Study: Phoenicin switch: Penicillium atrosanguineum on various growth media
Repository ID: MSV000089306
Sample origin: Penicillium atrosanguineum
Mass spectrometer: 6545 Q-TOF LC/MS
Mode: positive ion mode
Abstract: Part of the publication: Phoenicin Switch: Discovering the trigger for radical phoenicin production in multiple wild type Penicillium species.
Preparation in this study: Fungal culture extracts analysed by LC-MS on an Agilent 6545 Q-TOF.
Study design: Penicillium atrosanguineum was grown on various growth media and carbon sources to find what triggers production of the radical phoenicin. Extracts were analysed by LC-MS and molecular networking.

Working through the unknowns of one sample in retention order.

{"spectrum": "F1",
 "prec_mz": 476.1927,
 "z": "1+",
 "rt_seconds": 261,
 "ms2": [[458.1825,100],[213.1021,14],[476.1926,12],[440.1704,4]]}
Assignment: Likely formula C25H25N5O5 ([M+H]+, ion C25H26N5O5+). Class: Diazanaphthalenes.
Candidates for C25H25N5O5 [M+H]+, with the chance of each: 17% CC1(C)NC2N(C1=O)c1ccccc1C2(O)CC1C(=O)NC(C)(O)c2nc3ccccc3c(=O)n21 (in silico) | 83% not listed
Assigned peaks: 213.1021 C13H13N2O+ | 440.1704 C25H22N5O3+ loss of 2 H2O | 458.1825 C25H24N5O4+ loss of H2O | 476.1926 precursor

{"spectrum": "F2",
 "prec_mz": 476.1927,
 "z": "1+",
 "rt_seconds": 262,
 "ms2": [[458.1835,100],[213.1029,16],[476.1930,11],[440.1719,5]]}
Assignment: Likely formula C25H25N5O5 ([M+H]+, ion C25H26N5O5+). Class: Diazanaphthalenes.
Candidates for C25H25N5O5 [M+H]+, with the chance of each: 17% CC1(C)NC2N(C1=O)c1ccccc1C2(O)CC1C(=O)NC(C)(O)c2nc3ccccc3c(=O)n21 (in silico) | 83% not listed
Assigned peaks: 213.1029 C13H13N2O+ | 440.1719 C25H22N5O3+ loss of 2 H2O | 458.1835 C25H24N5O4+ loss of H2O | 476.1930 precursor

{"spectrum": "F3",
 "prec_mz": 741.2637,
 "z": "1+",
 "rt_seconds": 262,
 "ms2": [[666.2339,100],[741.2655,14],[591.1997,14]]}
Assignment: Losses from the precursor: C2H5NO2 to 666.2339. Ranked ion formulas (unconfirmed): C40H41N2O12+ (87% of fragment height). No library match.

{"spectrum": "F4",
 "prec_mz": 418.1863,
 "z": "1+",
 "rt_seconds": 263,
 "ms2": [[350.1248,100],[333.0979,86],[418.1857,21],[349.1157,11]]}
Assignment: Likely formula C23H23N5O3 ([M+H]+, ion C23H24N5O3+). This scan alone may not settle the call.
Assigned peaks: 333.0979 C18H13N4O3+ loss of C5H11N | 349.1157 C18H15N5O3+• | 350.1248 C18H16N5O3+ loss of C5H8 | 418.1857 precursor

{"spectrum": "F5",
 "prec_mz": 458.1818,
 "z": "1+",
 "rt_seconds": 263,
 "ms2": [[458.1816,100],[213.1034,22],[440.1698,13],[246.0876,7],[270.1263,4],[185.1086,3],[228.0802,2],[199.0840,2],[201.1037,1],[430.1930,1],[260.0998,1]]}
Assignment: Likely formula C25H23N5O4 ([M+H]+, ion C25H24N5O4+).

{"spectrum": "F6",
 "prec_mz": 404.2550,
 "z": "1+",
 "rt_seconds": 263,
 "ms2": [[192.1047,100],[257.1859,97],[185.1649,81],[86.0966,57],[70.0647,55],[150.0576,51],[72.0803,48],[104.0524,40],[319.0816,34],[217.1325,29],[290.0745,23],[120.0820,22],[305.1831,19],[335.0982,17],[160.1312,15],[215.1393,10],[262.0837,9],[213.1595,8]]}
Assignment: Small ions: 86.0966 C5H12N+, 72.0803 C4H10N+, 70.0647 C4H8N+. No confident formula. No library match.

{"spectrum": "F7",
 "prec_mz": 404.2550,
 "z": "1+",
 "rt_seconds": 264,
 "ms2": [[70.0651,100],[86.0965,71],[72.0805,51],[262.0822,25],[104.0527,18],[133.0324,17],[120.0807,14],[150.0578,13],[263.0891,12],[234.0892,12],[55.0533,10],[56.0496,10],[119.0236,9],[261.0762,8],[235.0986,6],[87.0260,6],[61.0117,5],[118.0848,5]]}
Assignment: Small ions: 120.0807 C8H10N+, 86.0965 C5H12N+, 72.0805 C4H10N+, 70.0651 C4H8N+, 56.0496 C3H6N+. No confident formula. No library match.

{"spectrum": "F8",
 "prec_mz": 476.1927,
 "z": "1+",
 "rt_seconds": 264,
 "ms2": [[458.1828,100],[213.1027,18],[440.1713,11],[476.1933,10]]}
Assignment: Likely formula C25H25N5O5 ([M+H]+, ion C25H26N5O5+). Class: Diazanaphthalenes.
Candidates for C25H25N5O5 [M+H]+, with the chance of each: 17% CC1(C)NC2N(C1=O)c1ccccc1C2(O)CC1C(=O)NC(C)(O)c2nc3ccccc3c(=O)n21 (in silico) | 83% not listed
Assigned peaks: 213.1027 C13H13N2O+ | 440.1713 C25H22N5O3+ loss of 2 H2O | 458.1828 C25H24N5O4+ loss of H2O | 476.1933 precursor

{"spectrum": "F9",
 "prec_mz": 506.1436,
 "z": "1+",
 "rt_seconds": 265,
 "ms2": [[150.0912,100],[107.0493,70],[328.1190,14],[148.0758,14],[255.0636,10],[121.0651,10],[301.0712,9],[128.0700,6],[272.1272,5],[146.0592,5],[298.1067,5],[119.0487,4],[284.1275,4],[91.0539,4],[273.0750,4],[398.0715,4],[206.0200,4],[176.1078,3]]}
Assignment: Ranked ion formulas (unconfirmed): C27H24NO9+ (91% of fragment height). Assuming C27H24NO9+: peaks explained: 328.1190 C18H18NO5+, 301.0712 C16H13O6+, 298.1067 C17H16NO4+, 284.1275 C17H18NO3+, 272.1272 C16H18NO3+, 255.0636 C15H11O4+, 150.0912 C9H12NO+, 148.0758 C9H10NO+, 146.0592 C9H8NO+, 128.0700 C6H10NO2+, 121.0651 C8H9O+, 119.0487 C8H7O+, 107.0493 C7H7O+. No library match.

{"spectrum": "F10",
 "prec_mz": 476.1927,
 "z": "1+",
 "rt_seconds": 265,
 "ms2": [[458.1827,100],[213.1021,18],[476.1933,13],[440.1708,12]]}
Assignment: Likely formula C25H25N5O5 ([M+H]+, ion C25H26N5O5+). Class: Diazanaphthalenes.
Candidates for C25H25N5O5 [M+H]+, with the chance of each: 17% CC1(C)NC2N(C1=O)c1ccccc1C2(O)CC1C(=O)NC(C)(O)c2nc3ccccc3c(=O)n21 (in silico) | 83% not listed
Assigned peaks: 213.1021 C13H13N2O+ | 440.1708 C25H22N5O3+ loss of 2 H2O | 458.1827 C25H24N5O4+ loss of H2O | 476.1933 precursor

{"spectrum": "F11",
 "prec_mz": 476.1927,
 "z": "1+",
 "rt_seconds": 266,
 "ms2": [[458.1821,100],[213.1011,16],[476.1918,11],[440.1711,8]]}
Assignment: Likely formula C25H25N5O5 ([M+H]+, ion C25H26N5O5+). Class: Diazanaphthalenes.
Candidates for C25H25N5O5 [M+H]+, with the chance of each: 17% CC1(C)NC2N(C1=O)c1ccccc1C2(O)CC1C(=O)NC(C)(O)c2nc3ccccc3c(=O)n21 (in silico) | 83% not listed
Assigned peaks: 213.1011 C13H13N2O+ | 440.1711 C25H22N5O3+ loss of 2 H2O | 458.1821 C25H24N5O4+ loss of H2O | 476.1918 precursor

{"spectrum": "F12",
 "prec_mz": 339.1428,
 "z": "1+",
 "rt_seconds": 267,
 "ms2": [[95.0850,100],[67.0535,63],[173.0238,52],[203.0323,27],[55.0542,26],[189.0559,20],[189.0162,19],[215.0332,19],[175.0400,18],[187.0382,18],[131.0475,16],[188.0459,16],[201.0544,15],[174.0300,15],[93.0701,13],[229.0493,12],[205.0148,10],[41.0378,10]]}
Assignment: Likely formula C17H22O7 ([M+H]+, ion C17H23O7+).
Assigned peaks: 41.0378 C3H5+ | 55.0542 C4H7+ | 67.0535 C5H7+ | 93.0701 C7H9+ | 95.0850 C7H11+ | 188.0459 C11H8O3+•

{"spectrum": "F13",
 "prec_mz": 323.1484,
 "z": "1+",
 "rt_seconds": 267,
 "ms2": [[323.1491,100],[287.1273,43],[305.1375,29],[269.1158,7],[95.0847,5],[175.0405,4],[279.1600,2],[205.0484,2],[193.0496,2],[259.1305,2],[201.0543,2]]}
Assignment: Likely formula C17H22O6 ([M+H]+, ion C17H23O6+).
Assigned peaks: 95.0847 C7H11+ | 193.0496 C10H9O4+ | 205.0484 C11H9O4+ | 269.1158 C17H17O3+ loss of 3 H2O | 287.1273 C17H19O4+ loss of 2 H2O | 305.1375 C17H21O5+ loss of H2O | 323.1491 precursor

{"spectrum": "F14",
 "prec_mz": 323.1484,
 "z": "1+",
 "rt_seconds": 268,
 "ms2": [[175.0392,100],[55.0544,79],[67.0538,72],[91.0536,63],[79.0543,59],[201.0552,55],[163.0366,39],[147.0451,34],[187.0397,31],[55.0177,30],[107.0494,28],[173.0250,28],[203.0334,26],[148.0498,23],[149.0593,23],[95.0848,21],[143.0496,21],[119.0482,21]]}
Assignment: Reads as metal adduct ion.

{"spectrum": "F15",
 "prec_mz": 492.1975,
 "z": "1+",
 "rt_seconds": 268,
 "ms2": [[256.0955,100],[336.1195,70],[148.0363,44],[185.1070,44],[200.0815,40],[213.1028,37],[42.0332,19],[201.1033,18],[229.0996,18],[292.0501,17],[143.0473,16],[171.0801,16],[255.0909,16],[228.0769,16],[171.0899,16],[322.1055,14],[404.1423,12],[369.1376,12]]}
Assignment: Best ion formula, uncertain: C26H31NNaO7+. This ion alone may not settle the call.
Assigned peaks: 42.0332 C2H4N+ | 143.0473 C8H8NaO+ | 148.0363 C6H7NNaO2+ | 171.0801 C12H11O+ | 228.0769 C14H12O3+• | 256.0955 C15H14NO3+ | 336.1195 C18H19NNaO4+

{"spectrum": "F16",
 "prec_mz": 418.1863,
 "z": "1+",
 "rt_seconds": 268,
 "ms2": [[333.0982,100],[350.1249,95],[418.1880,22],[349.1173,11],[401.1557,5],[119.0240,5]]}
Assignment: Likely formula C23H23N5O3 ([M+H]+, ion C23H24N5O3+). This scan alone may not settle the call.
Assigned peaks: 333.0982 C18H13N4O3+ loss of C5H11N | 349.1173 C18H15N5O3+• | 350.1249 C18H16N5O3+ loss of C5H8 | 418.1880 precursor

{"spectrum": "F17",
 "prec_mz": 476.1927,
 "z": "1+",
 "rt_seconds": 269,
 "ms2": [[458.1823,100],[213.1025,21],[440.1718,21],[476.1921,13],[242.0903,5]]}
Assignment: Likely formula C25H25N5O5 ([M+H]+, ion C25H26N5O5+).
Candidates for C25H25N5O5 [M+H]+, with the chance of each: 17% CC1(C)NC2N(C1=O)c1ccccc1C2(O)CC1C(=O)NC(C)(O)c2nc3ccccc3c(=O)n21 (in silico) | 83% not listed
Assigned peaks: 213.1025 C13H13N2O+ | 440.1718 C25H22N5O3+ loss of 2 H2O | 458.1823 C25H24N5O4+ loss of H2O | 476.1921 precursor

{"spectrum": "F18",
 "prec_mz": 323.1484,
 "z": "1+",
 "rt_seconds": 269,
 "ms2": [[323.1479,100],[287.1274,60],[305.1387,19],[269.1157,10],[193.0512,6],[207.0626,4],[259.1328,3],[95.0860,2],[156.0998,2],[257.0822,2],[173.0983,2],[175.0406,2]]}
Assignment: Likely formula C17H22O6 ([M+H]+, ion C17H23O6+).
Assigned peaks: 95.0860 C7H11+ | 259.1328 C16H19O3+ loss of CH2O2 + H2O | 269.1157 C17H17O3+ loss of 3 H2O | 287.1274 C17H19O4+ loss of 2 H2O | 305.1387 C17H21O5+ loss of H2O | 323.1479 precursor

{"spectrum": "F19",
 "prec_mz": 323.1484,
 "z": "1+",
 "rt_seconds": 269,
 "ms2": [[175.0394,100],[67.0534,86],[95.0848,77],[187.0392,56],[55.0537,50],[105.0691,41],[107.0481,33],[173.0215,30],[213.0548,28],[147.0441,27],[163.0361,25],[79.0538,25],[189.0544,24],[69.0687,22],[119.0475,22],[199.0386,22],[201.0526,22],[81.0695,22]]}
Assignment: Reads as metal adduct ion.

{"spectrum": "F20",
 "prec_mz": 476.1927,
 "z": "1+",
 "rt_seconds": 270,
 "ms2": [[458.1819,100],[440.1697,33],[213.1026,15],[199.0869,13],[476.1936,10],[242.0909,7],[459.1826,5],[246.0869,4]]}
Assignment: Likely formula C25H25N5O5 ([M+H]+, ion C25H26N5O5+). Class: Diazanaphthalenes.
Candidates for C25H25N5O5 [M+H]+, with the chance of each: 17% CC1(C)NC2N(C1=O)c1ccccc1C2(O)CC1C(=O)NC(C)(O)c2nc3ccccc3c(=O)n21 (in silico) | 83% not listed
Assigned peaks: 199.0869 C12H11N2O+ | 213.1026 C13H13N2O+ | 246.0869 C12H12N3O3+ | 440.1697 C25H22N5O3+ loss of 2 H2O | 458.1819 C25H24N5O4+ loss of H2O | 476.1936 precursor

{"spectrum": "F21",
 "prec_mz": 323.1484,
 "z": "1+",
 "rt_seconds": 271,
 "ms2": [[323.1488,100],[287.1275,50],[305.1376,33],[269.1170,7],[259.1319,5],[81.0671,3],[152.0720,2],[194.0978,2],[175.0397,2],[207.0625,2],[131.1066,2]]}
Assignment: Likely formula C17H22O6 ([M+H]+, ion C17H23O6+).
Assigned peaks: 259.1319 C16H19O3+ loss of CH2O2 + H2O | 269.1170 C17H17O3+ loss of 3 H2O | 287.1275 C17H19O4+ loss of 2 H2O | 305.1376 C17H21O5+ loss of H2O | 323.1488 precursor

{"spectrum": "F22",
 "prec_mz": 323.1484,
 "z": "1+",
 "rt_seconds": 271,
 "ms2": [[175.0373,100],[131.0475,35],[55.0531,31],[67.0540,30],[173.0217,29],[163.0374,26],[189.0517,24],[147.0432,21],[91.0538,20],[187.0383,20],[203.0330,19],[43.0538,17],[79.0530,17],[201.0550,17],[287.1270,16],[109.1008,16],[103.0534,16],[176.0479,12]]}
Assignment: Reads as metal adduct ion.

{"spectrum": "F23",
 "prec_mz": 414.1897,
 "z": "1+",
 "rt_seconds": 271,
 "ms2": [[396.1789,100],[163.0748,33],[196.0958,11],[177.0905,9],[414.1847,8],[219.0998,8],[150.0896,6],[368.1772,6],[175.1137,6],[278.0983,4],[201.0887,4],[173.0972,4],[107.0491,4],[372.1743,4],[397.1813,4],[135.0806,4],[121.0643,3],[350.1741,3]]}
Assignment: Likely formula C23H27NO6 ([M+H]+, ion C23H28NO6+).
Assigned peaks: 163.0748 C10H11O2+ | 177.0905 C11H13O2+ | 196.0958 C10H14NO3+ | 396.1789 C23H26NO5+ loss of H2O

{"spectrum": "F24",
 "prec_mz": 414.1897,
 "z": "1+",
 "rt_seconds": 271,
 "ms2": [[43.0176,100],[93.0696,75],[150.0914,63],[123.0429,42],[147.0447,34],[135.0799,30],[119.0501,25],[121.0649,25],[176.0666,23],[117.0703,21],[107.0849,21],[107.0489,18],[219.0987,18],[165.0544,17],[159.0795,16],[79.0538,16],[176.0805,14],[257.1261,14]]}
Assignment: Likely formula C23H27NO6 ([M+H]+, ion C23H28NO6+).
Assigned peaks: 43.0176 C2H3O+ | 79.0538 C6H7+ | 93.0696 C7H9+ | 107.0489 C7H7O+ | 107.0849 C8H11+ | 117.0703 C9H9+ | 121.0649 C8H9O+ | 123.0429 C7H7O2+ | 135.0799 C9H11O+ | 147.0447 C9H7O2+ | 150.0914 C9H12NO+ | 159.0795 C11H11O+ | 165.0544 C9H9O3+ | 257.1261 C12H19NO5+•

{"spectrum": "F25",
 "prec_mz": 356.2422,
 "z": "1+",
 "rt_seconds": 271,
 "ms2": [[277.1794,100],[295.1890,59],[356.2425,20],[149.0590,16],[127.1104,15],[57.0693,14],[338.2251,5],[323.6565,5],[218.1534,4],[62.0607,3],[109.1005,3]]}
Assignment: Best ion formula, uncertain: C19H34NO5+. This scan alone may not settle the call.
Assigned peaks: 57.0693 C4H9+ | 149.0590 C9H9O2+ | 277.1794 C17H25O3+ loss of C2H9NO2 | 295.1890 C17H27O4+ loss of C2H7NO | 356.2425 precursor
